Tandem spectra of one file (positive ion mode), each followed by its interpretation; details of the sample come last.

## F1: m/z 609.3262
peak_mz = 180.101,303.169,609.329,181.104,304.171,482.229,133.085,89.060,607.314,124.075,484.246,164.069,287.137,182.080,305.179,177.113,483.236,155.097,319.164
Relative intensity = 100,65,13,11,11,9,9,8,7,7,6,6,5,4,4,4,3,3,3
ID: Ion C33H45N4O7+, likely [M+H]+ of C33H44N4O7; structure open. Class: Tetrapyrroles and derivatives. RT 4.0 min.
Possible structures for C33H44N4O7 [M+H]+ (probability): 30% CCC1=C(C)C(Cc2[nH]c(Cc3[nH]c(CC4NC(=O)C(C)=C4CCO)c(C)c3CCC(=O)O)c(CCC(=O)O)c2C)NC1=O | 4% CC=C1C(=O)NC(Cc2[nH]c(Cc3[nH]c(=CC4NC(=O)C(C)C4CC)c(=CO)c3CCC(=O)O)c(CCC(=O)O)c2C)C1C | 4% CCC1C(=O)NC(Cc2[nH]c(Cc3[nH]c(C=C4NC(=O)C(C)C4CC)c(C)c3CCC(=O)O)c(CCC(=O)O)c2C)C1=CO | 62% not listed
Annotated peaks: m/z 609.329 precursor | m/z 484.246 C31H34NO4+ loss of C2H11N3O3 | m/z 482.229 C31H32NO4+ loss of C2H13N3O3 | m/z 303.169 C17H23N2O3+ | m/z 287.137 C16H19N2O3+ | m/z 182.080 C9H12NO3+ | m/z 180.101 C10H14NO2+ | m/z 164.069 C9H10NO2+ | m/z 124.075 C7H10NO+

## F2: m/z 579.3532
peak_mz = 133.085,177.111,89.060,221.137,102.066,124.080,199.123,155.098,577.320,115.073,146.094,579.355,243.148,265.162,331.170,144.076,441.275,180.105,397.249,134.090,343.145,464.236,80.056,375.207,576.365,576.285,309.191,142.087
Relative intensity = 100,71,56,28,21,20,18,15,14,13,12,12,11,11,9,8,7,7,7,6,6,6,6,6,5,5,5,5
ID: Best ion formula, uncertain: C32H51O9+. This scan alone may not settle the call. RT 3.9 min.
Annotated peaks: m/z 579.355 precursor | m/z 309.191 C14H29O7+ | m/z 265.162 C12H25O6+

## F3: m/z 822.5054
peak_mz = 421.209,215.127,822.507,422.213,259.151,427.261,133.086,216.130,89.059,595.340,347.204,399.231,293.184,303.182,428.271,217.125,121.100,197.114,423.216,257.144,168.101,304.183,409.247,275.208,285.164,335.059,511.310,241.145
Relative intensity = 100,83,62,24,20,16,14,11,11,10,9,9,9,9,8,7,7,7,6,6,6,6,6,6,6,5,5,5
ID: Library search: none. No confident formula. Fragments with one fitting formula: 133.086 C6H13O3+, 121.100 C9H13+, 89.059 C4H9O2+. RT 4.1 min.

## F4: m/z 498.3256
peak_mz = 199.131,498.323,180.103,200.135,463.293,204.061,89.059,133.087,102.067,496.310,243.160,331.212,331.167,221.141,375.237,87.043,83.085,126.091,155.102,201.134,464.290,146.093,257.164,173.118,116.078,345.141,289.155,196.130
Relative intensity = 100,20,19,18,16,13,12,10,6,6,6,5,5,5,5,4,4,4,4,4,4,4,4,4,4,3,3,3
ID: Best ion formula, uncertain: C23H48NO10+. This scan alone may not settle the call. RT 4.0 min.
Annotated peaks: m/z 498.323 precursor | m/z 199.131 C11H19O3+ | m/z 89.059 C4H9O2+ | m/z 87.043 C4H7O2+ | m/z 83.085 C6H11+

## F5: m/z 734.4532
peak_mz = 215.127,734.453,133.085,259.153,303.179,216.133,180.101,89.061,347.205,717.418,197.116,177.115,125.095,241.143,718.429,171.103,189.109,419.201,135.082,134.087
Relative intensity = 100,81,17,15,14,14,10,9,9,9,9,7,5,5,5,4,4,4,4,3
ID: Ion C33H68NO16+, likely [M+NH4]+ of C33H64O16; structure open. RT 4.0 min.
Annotated peaks: m/z 734.453 precursor | m/z 347.205 C17H31O7+ | m/z 303.179 C15H27O6+ | m/z 259.153 C13H23O5+ | m/z 241.143 C13H21O4+ | m/z 215.127 C11H19O4+ | m/z 197.116 C11H17O3+ | m/z 180.101 C10H14NO2+ | m/z 133.085 C6H13O3+ | m/z 125.095 C8H13O+

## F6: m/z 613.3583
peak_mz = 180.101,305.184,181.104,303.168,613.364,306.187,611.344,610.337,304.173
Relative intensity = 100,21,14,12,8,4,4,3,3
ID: Best ion formula, uncertain: C33H49N4O7+. Class: Tetrapyrroles and derivatives. RT 4.1 min.
Annotated peaks: m/z 305.184 C17H25N2O3+ | m/z 303.168 C17H23N2O3+ | m/z 180.101 C10H14NO2+

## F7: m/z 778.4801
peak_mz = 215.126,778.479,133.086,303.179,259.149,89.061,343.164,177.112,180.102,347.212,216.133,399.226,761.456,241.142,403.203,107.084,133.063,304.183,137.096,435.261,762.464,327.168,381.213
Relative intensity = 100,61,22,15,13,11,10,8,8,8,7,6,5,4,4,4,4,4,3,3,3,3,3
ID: Ion C35H72NO17+, likely [M+NH4]+ of C35H68O17; structure open. This scan alone may not settle the call. RT 4.0 min.
Possible structures for C35H68O17 [M+NH4]+ (probability): 19% O=C(O)CCCCCCCC(=O)OCCOCCOCCOCCOCCOCCOCCOCCOCCOCCOCCOCCOCCO (in silico) | 81% not listed
Annotated peaks: m/z 778.479 precursor | m/z 403.203 C30H27O+ | m/z 303.179 C15H27O6+ | m/z 241.142 C13H21O4+ | m/z 215.126 C11H19O4+ | m/z 180.102 C10H14NO2+ | m/z 177.112 C8H17O4+ | m/z 133.086 C6H13O3+

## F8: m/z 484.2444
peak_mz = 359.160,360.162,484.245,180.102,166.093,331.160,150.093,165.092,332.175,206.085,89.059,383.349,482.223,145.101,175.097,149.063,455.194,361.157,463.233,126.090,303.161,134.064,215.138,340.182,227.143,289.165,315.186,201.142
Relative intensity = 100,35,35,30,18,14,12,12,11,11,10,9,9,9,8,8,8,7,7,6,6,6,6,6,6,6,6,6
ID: Best ion formula, uncertain: C27H30N7O2+. RT 3.9 min.
Annotated peaks: m/z 484.245 precursor | m/z 359.160 C20H19N6O+ loss of C7H11NO | m/z 332.175 C21H22N3O+ loss of C6H8N4O | m/z 289.165 C15H21N4O2+ loss of C12H9N3 | m/z 227.143 C16H19O+ | m/z 180.102 C10H14NO2+ | m/z 175.097 C9H11N4+ | m/z 145.101 C11H13+ | m/z 126.090 C7H12NO+

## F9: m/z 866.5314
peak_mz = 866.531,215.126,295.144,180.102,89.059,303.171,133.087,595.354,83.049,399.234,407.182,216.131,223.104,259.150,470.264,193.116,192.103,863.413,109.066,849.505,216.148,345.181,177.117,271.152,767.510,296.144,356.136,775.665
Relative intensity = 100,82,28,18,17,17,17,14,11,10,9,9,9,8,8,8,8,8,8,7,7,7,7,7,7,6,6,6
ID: The ion is C39H80NO19+. This scan alone may not settle the call. RT 4.1 min.
Annotated peaks: m/z 866.531 precursor | m/z 849.505 C39H77O19+ loss of NH3 | m/z 407.182 C25H27O5+ | m/z 399.234 C21H35O7+ | m/z 303.171 C22H23O+ | m/z 271.152 C14H23O5+ | m/z 215.126 C11H19O4+ | m/z 180.102 C10H14NO2+ | m/z 89.059 C4H9O2+ | m/z 83.049 C5H7O+

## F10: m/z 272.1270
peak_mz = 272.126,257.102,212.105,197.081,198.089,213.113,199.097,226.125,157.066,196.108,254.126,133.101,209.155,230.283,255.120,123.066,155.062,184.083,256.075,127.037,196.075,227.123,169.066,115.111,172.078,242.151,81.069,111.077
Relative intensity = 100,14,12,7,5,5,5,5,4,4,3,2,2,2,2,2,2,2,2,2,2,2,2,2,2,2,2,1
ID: Ion C16H18NO3+, likely [M+H]+ of C16H17NO3; structure open. RT 4.0 min.

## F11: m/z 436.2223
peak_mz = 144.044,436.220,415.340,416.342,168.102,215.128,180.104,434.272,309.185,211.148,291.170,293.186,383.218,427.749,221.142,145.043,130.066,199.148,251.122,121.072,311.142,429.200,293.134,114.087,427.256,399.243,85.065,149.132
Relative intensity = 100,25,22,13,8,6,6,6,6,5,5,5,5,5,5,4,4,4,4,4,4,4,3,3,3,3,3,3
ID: Ion C25H30N3O4+, likely [M+H]+ of C25H29N3O4; structure open. RT 4.1 min.
Annotated peaks: m/z 436.220 precursor | m/z 293.186 C16H25N2O3+ loss of C9H5NO | m/z 291.170 C16H23N2O3+ loss of C9H7NO | m/z 211.148 C16H19+ | m/z 199.148 C15H19+ | m/z 144.044 C9H6NO+

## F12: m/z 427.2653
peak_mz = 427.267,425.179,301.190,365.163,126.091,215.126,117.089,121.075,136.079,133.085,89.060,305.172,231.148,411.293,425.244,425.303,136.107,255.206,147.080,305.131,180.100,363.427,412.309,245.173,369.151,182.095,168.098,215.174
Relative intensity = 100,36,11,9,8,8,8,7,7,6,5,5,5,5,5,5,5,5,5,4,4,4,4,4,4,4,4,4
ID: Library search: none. No confident formula. Fragments with one fitting formula: 126.091 C7H12NO+, 121.075 C7H9N2+, 89.060 C4H9O2+. RT 4.1 min.

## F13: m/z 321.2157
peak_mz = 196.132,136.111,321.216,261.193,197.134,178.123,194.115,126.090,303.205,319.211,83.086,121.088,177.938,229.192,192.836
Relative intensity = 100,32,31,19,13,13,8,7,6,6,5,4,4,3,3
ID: Ion C18H29N2O3+, likely [M+H]+ of C18H28N2O3; structure open. This scan alone may not settle the call. RT 4.1 min.
Annotated peaks: m/z 303.205 C18H27N2O2+ loss of H2O | m/z 261.193 C16H25N2O+ loss of C2H4O2 | m/z 196.132 C11H18NO2+ loss of C7H11NO | m/z 178.123 C11H16NO+ loss of C7H13NO2 | m/z 136.111 C9H14N+ loss of C9H15NO3 | m/z 83.086 C6H11+

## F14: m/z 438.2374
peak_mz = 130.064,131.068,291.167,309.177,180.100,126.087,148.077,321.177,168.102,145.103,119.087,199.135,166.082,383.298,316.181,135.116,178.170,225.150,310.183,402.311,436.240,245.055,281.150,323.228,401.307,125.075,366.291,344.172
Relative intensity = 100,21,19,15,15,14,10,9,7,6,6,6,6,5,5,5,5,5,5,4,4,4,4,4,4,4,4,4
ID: Best ion formula, uncertain: C25H32N3O4+. RT 4.0 min.
Annotated peaks: m/z 245.055 C12H9N2O4+ loss of C13H23N | m/z 168.102 C9H14NO2+ | m/z 166.082 C4H12N3O4+ | m/z 135.116 C10H15+ | m/z 130.064 C9H8N+

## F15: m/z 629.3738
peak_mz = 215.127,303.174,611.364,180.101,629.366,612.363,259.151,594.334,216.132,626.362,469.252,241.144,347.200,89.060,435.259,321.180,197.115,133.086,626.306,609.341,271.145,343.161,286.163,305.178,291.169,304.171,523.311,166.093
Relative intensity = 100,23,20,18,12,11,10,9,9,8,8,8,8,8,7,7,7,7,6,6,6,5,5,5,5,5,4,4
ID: Ion C29H57O14+, likely [M+H]+ of C29H56O14; structure open. This scan alone may not settle the call. RT 3.9 min.
Possible structures for C29H56O14 [M+H]+ (probability): 35% C#CCOCCOCCOCCOCCOCCOCCOCCOCCOCCOCCOCCOCCOCCO | 65% not listed
Annotated peaks: m/z 629.366 precursor | m/z 523.311 C25H47O11+ loss of C4H10O3 | m/z 435.259 C21H39O9+ loss of C8H18O5 | m/z 303.174 C22H23O+ | m/z 271.145 C21H19+ | m/z 215.127 C11H19O4+ | m/z 133.086 C6H13O3+ | m/z 89.060 C4H9O2+

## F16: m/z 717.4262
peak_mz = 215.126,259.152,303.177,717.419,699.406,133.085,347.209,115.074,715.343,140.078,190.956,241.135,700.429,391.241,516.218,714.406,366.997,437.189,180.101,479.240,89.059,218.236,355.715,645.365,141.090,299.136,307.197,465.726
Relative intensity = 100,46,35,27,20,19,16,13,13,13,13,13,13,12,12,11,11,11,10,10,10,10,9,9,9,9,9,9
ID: Best ion formula, uncertain: C33H65O16+. This scan alone may not settle the call. RT 4.0 min.

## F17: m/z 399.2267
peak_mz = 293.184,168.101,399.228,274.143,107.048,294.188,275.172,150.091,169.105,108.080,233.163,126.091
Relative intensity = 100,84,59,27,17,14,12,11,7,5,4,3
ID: Ion C23H31N2O4+, likely [M+H]+ of C23H30N2O4; structure open. RT 4.1 min.
Annotated peaks: m/z 399.228 precursor | m/z 293.184 C16H25N2O3+ loss of C7H6O | m/z 274.143 C16H20NO3+ loss of C7H11NO | m/z 168.101 C9H14NO2+ | m/z 150.091 C9H12NO+ | m/z 108.080 C7H10N+ | m/z 107.048 C7H7O+

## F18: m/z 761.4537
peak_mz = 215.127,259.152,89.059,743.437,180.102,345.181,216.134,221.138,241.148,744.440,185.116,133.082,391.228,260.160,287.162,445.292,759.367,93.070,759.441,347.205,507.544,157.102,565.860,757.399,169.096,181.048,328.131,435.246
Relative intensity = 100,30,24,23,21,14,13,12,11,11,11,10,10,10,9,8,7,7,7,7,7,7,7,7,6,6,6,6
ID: Ion C35H69O17+, likely [M+H]+ of C35H68O17; structure open. This scan alone may not settle the call. RT 4.0 min.
Possible structures for C35H68O17 [M+H]+ (probability): 15% O=C(O)CCCCCCCC(=O)OCCOCCOCCOCCOCCOCCOCCOCCOCCOCCOCCOCCOCCO (in silico) | 85% not listed
Annotated peaks: m/z 743.437 C35H67O16+ loss of H2O | m/z 347.205 C17H31O7+ | m/z 287.162 C18H23O3+ | m/z 259.152 C13H23O5+ | m/z 221.138 C10H21O5+ | m/z 215.127 C11H19O4+ | m/z 185.116 C10H17O3+ | m/z 181.048 C9H9O4+ | m/z 93.070 C7H9+ | m/z 89.059 C4H9O2+

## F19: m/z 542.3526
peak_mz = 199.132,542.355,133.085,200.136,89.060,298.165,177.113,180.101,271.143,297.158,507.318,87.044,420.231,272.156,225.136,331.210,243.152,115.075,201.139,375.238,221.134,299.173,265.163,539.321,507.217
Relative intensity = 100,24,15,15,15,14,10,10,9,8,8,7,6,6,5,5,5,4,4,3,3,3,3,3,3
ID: Best ion formula, uncertain: C25H52NO11+. RT 4.1 min.
Annotated peaks: m/z 542.355 precursor | m/z 199.132 C11H19O3+ | m/z 180.101 C10H14NO2+ | m/z 177.113 C11H15NO+• | m/z 133.085 C6H13O3+ | m/z 115.075 C6H11O2+ | m/z 89.060 C4H9O2+ | m/z 87.044 C4H7O2+

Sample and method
Sample origin: Homo sapiens
Acquired on: maXis
Preparation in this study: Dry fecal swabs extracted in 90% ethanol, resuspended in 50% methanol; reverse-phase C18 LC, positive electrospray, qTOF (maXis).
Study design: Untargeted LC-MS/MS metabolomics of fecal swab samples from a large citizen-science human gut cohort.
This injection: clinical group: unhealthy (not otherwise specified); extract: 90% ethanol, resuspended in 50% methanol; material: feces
Title: AmericanGut3K dataset
MassIVE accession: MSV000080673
